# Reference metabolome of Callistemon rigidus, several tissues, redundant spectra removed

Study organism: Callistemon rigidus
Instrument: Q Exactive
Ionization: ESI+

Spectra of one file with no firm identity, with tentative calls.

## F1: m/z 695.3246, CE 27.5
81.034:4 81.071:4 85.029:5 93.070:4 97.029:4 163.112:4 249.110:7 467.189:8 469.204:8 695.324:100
Best ion formula, uncertain: C33H52NaO14+. Confidence 0.60.
Peak formulas, by exact mass: 695.324 C33H52NaO14+ precursor; 469.204 C21H34NaO10+; 467.189 C21H32NaO10+; 249.110 C12H18NaO4+; 163.112 C11H15O+; 97.029 C5H5O2+; 93.070 C7H9+; 85.029 C4H5O2+; 81.071 C6H9+; 81.034 C5H5O+

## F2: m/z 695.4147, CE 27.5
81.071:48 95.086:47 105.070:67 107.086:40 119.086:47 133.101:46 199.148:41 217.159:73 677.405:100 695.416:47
Best ion formula, uncertain: C41H59O9+. Confidence 0.65.
Peak formulas, by exact mass: 695.416 C41H59O9+ precursor; 677.405 C41H57O8+ loss of H2O; 217.159 C15H21O+; 199.148 C15H19+; 133.101 C10H13+; 119.086 C9H11+; 107.086 C8H11+; 105.070 C8H9+; 95.086 C7H11+; 81.071 C6H9+

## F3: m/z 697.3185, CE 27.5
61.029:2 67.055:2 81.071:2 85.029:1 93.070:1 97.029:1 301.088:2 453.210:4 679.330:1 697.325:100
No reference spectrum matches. No confident formula. Fragments with one fitting formula: 97.029 C5H5O2+, 93.070 C7H9+, 85.029 C4H5O2+.

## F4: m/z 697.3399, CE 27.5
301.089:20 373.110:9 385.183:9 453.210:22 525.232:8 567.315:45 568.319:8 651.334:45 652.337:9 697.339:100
Best ion formula, uncertain: C33H54NaO14+. Confidence 0.63.
Peak formulas, by exact mass: 697.339 C33H54NaO14+ precursor; 651.334 C32H52NaO12+ loss of CH2O2; 567.315 C28H48NaO10+; 525.232 C24H38NaO11+; 453.210 C21H34NaO9+; 385.183 C17H30NaO8+; 373.110 C14H22NaO10+; 301.089 C11H18NaO8+

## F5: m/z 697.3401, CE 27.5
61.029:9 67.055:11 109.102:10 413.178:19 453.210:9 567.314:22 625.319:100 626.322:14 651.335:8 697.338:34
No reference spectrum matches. Tentative formulas, best first: C42H50ClN2O5+, score 0.18. Fragments with one fitting formula: 109.102 C8H13+.

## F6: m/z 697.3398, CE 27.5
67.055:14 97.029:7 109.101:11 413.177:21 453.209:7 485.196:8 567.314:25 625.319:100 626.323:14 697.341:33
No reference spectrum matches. No confident formula. Fragments with one fitting formula: 109.101 C8H13+, 97.029 C5H5O2+.

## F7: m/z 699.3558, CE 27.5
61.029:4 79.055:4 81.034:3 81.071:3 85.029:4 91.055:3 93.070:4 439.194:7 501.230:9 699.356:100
Best ion formula, uncertain: C33H56NaO14+. Confidence 0.77.
Peak formulas, by exact mass: 699.356 C33H56NaO14+ precursor; 501.230 C22H38NaO11+; 439.194 C20H32NaO9+; 93.070 C7H9+; 91.055 C7H7+; 85.029 C4H5O2+; 81.071 C6H9+; 81.034 C5H5O+; 79.055 C6H7+; 61.029 C2H5O2+

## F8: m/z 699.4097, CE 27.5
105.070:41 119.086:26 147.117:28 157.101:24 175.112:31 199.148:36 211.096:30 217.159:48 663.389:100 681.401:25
Best ion formula, uncertain: C40H59O10+. Confidence 0.77.
Peak formulas, by exact mass: 681.401 C40H57O9+ loss of H2O; 663.389 C40H55O8+ loss of 2 H2O; 217.159 C15H21O+; 211.096 C11H15O4+; 199.148 C15H19+; 175.112 C12H15O+; 157.101 C12H13+; 147.117 C11H15+; 119.086 C9H11+; 105.070 C8H9+

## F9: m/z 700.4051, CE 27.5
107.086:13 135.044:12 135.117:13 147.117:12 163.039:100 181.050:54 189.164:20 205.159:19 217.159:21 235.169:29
C39H58NO10+; most likely C39H54O10 as [M+NH4]+. No structure assigned. Confidence 0.79.
Peak formulas, by exact mass: 235.169 C15H23O2+; 217.159 C15H21O+; 205.159 C14H21O+; 189.164 C14H21+; 181.050 C9H9O4+; 163.039 C9H7O3+; 147.117 C11H15+; 135.117 C10H15+; 135.044 C8H7O2+; 107.086 C8H11+

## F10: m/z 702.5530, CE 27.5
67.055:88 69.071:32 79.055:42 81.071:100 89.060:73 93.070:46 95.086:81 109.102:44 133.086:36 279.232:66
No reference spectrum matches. No confident formula. Fragments with one fitting formula: 133.086 C6H13O3+, 109.102 C8H13+, 95.086 C7H11+, 93.070 C7H9+, 89.060 C4H9O2+, 81.071 C6H9+, 79.055 C6H7+.

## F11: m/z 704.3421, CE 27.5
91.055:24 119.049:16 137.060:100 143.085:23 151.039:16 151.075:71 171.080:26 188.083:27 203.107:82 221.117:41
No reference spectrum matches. Tentative formulas, best first: C40H50NO10+, score 0.30. Fragments with one fitting formula: 143.085 C11H11+, 91.055 C7H7+.

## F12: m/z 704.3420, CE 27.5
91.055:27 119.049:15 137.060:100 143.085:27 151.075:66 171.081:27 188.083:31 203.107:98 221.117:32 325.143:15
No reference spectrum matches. Tentative formulas, best first: C40H50NO10+, score 0.31. Fragments with one fitting formula: 143.085 C11H11+, 91.055 C7H7+.

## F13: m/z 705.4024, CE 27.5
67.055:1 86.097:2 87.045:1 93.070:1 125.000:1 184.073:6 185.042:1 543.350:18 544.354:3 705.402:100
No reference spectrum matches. No confident formula. Losses from the precursor: C6H10O5 to 543.350. Fragments with one fitting formula: 87.045 C4H7O2+.

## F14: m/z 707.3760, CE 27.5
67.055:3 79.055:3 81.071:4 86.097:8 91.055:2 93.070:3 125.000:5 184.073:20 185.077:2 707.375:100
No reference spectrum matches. No confident formula. Fragments with one fitting formula: 93.070 C7H9+, 91.055 C7H7+, 86.097 C5H12N+, 79.055 C6H7+.

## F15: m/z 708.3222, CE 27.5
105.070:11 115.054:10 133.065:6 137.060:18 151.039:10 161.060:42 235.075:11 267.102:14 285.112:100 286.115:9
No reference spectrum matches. Tentative formulas, best first: C35H50NO14+, score 0.57. Top candidate: [M+NH4]+ of C35H46O14. Assuming C35H50NO14+: assigned ions: 285.112 C17H17O4+, 267.102 C17H15O3+, 235.075 C16H11O2+, 161.060 C10H9O2+, 151.039 C8H7O3+, 137.060 C8H9O2+, 133.065 C9H9O+, 115.054 C9H7+, 105.070 C8H9+.

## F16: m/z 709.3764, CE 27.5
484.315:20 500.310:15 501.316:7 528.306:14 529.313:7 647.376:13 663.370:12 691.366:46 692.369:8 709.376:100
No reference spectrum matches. No confident formula. Losses from the precursor: H2O to 691.366, CH2O2 to 663.370, C6H12O6 to 529.313.

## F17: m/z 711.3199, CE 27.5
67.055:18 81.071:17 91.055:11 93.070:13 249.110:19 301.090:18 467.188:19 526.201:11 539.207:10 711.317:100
C33H52NaO15+; most likely C33H52O15 as [M+Na]+. No structure assigned. Confidence 0.78.
Peak formulas, by exact mass: 711.317 C33H52NaO15+ precursor; 526.201 C23H35NaO12+•; 467.188 C21H32NaO10+; 301.090 C11H18NaO8+; 249.110 C12H18NaO4+; 93.070 C7H9+; 91.055 C7H7+; 81.071 C6H9+; 67.055 C5H7+

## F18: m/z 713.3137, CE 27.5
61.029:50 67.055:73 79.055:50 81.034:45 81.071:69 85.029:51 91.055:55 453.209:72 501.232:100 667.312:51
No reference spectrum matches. Tentative formulas, best first: C36H50NaO13+, score 0.30. Fragments with one fitting formula: 91.055 C7H7+, 85.029 C4H5O2+, 81.034 C5H5O+, 79.055 C6H7+, 67.055 C5H7+.

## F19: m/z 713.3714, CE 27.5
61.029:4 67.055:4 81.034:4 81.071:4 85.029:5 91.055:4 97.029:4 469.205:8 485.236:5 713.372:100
C34H58NaO14+; most likely C34H58O14 as [M+Na]+. No structure assigned. Confidence 0.75.
Peak formulas, by exact mass: 713.372 C34H58NaO14+ precursor; 485.236 C22H38NaO10+; 469.205 C21H34NaO10+; 97.029 C5H5O2+; 91.055 C7H7+; 85.029 C4H5O2+; 81.071 C6H9+; 81.034 C5H5O+; 67.055 C5H7+; 61.029 C2H5O2+

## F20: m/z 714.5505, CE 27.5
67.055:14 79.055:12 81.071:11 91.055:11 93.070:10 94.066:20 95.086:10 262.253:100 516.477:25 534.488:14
Tentatively the lipid HexCer 34:2;O3 (C40H75NO9, [M+H]+). Confidence 0.60.
Peak formulas, by exact mass: 534.488 C34H64NO3+; 516.477 C34H62NO2+; 262.253 C18H32N+; 95.086 C7H11+; 94.066 C6H8N+; 93.070 C7H9+; 91.055 C7H7+; 81.071 C6H9+; 79.055 C6H7+; 67.055 C5H7+

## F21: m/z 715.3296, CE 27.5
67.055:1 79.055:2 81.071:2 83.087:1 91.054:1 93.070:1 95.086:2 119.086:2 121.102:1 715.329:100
[M+Na]+ of C36H52O13; probably CC1OC(OC2C(CO)OC(OC3C=C4CCC5C(CCC6(C)C(c7ccc(=O)oc7)CCC56O)C4(C)CC3)C(O)C2O)C(O)C(O)C1O or a near isomer. Confidence 0.76.
Peak formulas, by exact mass: 715.329 C36H52NaO13+ precursor; 121.102 C9H13+; 119.086 C9H11+; 95.086 C7H11+; 93.070 C7H9+; 91.054 C7H7+; 81.071 C6H9+; 79.055 C6H7+; 67.055 C5H7+
Chance of each structure for C36H52O13 [M+Na]+: CC1OC(OC2C(CO)OC(OC3C=C4CCC5C(CCC6(C)C(c7ccc(=O)oc7)CCC56O)C4(C)CC3)C(O)C2O)C(O)C(O)C1O 0.76; something else 0.24

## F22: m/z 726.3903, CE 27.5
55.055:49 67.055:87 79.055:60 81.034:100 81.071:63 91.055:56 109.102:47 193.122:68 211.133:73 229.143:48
Best ion formula, uncertain: C33H60NO16+. Confidence 0.51.
Peak formulas, by exact mass: 229.143 C12H21O4+; 211.133 C12H19O3+; 193.122 C12H17O2+; 109.102 C8H13+; 91.055 C7H7+; 81.071 C6H9+; 81.034 C5H5O+; 79.055 C6H7+; 67.055 C5H7+; 55.055 C4H7+

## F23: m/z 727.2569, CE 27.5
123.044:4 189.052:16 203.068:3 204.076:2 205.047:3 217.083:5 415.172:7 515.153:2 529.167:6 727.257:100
Best ion formula, uncertain: C35H44NaO15+. Confidence 0.85.
Peak formulas, by exact mass: 727.257 C35H44NaO15+ precursor; 529.167 C25H30NaO11+; 515.153 C24H28NaO11+; 217.083 C11H14NaO3+; 205.047 C9H10NaO4+; 204.076 C10H13NaO3+•; 203.068 C10H12NaO3+; 189.052 C9H10NaO3+; 123.044 C7H7O2+

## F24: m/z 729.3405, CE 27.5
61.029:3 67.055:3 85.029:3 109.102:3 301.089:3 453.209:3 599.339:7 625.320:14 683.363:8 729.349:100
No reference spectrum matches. No confident formula. Fragments with one fitting formula: 109.102 C8H13+, 85.029 C4H5O2+.

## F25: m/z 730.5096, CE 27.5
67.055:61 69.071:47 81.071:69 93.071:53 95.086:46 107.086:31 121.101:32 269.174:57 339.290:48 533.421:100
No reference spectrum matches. No confident formula. Fragments with one fitting formula: 121.101 C9H13+, 107.086 C8H11+, 95.086 C7H11+, 93.071 C7H9+, 81.071 C6H9+.

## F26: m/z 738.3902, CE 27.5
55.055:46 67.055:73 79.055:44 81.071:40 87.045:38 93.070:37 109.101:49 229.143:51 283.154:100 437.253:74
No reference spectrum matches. No confident formula. Fragments with one fitting formula: 109.101 C8H13+, 93.070 C7H9+, 87.045 C4H7O2+, 81.071 C6H9+, 79.055 C6H7+.

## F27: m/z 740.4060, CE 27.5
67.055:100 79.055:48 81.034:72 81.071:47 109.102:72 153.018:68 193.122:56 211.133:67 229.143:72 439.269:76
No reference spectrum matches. No confident formula. Fragments with one fitting formula: 109.102 C8H13+, 81.071 C6H9+, 81.034 C5H5O+.

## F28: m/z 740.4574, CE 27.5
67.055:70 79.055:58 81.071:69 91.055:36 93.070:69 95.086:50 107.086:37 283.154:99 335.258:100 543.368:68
Best ion formula, uncertain: C39H66NO12+. Confidence 0.64.
Peak formulas, by exact mass: 543.368 C33H51O6+; 335.258 C21H35O3+; 283.154 C15H23O5+; 107.086 C8H11+; 95.086 C7H11+; 93.070 C7H9+; 91.055 C7H7+; 81.071 C6H9+; 79.055 C6H7+; 67.055 C5H7+

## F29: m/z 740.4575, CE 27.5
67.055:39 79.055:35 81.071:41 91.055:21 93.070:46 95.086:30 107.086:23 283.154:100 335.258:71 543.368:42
Best ion formula, uncertain: C39H66NO12+. Confidence 0.64.
Peak formulas, by exact mass: 543.368 C33H51O6+; 335.258 C21H35O3+; 283.154 C15H23O5+; 107.086 C8H11+; 95.086 C7H11+; 93.070 C7H9+; 91.055 C7H7+; 81.071 C6H9+; 79.055 C6H7+; 67.055 C5H7+

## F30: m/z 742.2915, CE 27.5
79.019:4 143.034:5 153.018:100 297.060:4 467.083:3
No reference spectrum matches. Tentative formulas, best first: C34H48NO17+, score 0.88. Top candidate: [M+NH4]+ of C34H44O17. Assuming C34H48NO17+: assigned ions: 297.060 C13H13O8+, 153.018 C7H5O4+, 143.034 C6H7O4+.
